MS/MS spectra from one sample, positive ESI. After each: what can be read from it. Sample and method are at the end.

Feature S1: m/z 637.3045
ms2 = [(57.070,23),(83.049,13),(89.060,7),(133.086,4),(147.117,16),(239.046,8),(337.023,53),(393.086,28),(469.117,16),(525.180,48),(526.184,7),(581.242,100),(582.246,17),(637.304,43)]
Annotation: Best ion formula, uncertain: C33H51O8P2+. Estimated probability 0.58. It comes off at 8.3 min.
Annotated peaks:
m/z 57.070 C4H9+
m/z 83.049 C5H7O+
m/z 147.117 C11H15+
m/z 239.046 C11H12O4P+
m/z 337.023 C11H15O8P2+
m/z 393.086 C15H23O8P2+
m/z 469.117 C21H27O8P2+
m/z 525.180 C25H35O8P2+
m/z 581.242 C29H43O8P2+
m/z 637.304 precursor
Chance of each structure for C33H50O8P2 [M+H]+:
CC(C)(C)c1ccc(OP2(=O)OCC3(CO2)COP(=O)(Oc2ccc(C(C)(C)C)cc2C(C)(C)C)OC3)c(C(C)(C)C)c1: 47%
other: 53%

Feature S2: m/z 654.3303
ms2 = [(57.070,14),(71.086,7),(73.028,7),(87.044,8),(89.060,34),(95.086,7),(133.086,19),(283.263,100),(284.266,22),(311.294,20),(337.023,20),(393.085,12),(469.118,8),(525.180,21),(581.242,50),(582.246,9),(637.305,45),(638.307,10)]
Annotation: [M+NH4]+ of C33H50O8P2; best candidate, uncertain: CC(C)(C)c1ccc(OP2(=O)OCC3(CO2)COP(=O)(Oc2ccc(C(C)(C)C)cc2C(C)(C)C)OC3)c(C(C)(C)C)c1. This scan alone may not settle the call. Estimated probability 0.59. It comes off at 8.3 min.
Annotated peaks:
m/z 57.070 C4H9+
m/z 71.086 C5H11+
m/z 73.028 C3H5O2+
m/z 87.044 C4H7O2+
m/z 95.086 C7H11+
m/z 283.263 C18H35O2+
m/z 311.294 C20H39O2+
m/z 337.023 C11H15O8P2+
m/z 393.085 C15H23O8P2+
m/z 469.118 C21H27O8P2+
m/z 525.180 C25H35O8P2+
m/z 581.242 C29H43O8P2+
m/z 637.305 C33H51O8P2+
Chance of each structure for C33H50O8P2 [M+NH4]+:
CC(C)(C)c1ccc(OP2(=O)OCC3(CO2)COP(=O)(Oc2ccc(C(C)(C)C)cc2C(C)(C)C)OC3)c(C(C)(C)C)c1: 59%
other: 41%

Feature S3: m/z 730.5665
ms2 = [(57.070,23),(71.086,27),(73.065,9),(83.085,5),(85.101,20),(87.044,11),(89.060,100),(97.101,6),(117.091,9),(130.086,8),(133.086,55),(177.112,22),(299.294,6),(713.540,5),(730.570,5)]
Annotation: Tentatively CCCCCCCCCCCCCCCOCCOCCOCCOCCOCCOCCOCCOCCOCCOCCOCCO or a related isomer (C37H76O12, [M+NH4]+). Likely class: Organooxygen compounds. Estimated probability 0.52. It comes off at 8.3 min.
Annotated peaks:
m/z 57.070 C4H9+
m/z 71.086 C5H11+
m/z 73.065 C4H9O+
m/z 83.085 C6H11+
m/z 85.101 C6H13+
m/z 87.044 C4H7O2+
m/z 89.060 C4H9O2+
m/z 97.101 C7H13+
m/z 117.091 C6H13O2+
m/z 133.086 C6H13O3+
m/z 177.112 C8H17O4+
m/z 299.294 C19H39O2+
m/z 713.540 C37H77O12+
m/z 730.570 precursor
Chance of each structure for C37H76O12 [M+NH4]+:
CCCCCCCCCCCCCCCOCCOCCOCCOCCOCCOCCOCCOCCOCCOCCOCCO: 37%
other: 63%

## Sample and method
Source given for the study: built environment
Acquired on: Q Exactive
Study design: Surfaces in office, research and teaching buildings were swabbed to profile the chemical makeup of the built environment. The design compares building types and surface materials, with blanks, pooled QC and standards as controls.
Surface location: water_fountain
Setting: teaching building
Extract: 50% ethanol
Material: metal surface swab
Method: C18 positive ESI Q Exactive Plus
Study: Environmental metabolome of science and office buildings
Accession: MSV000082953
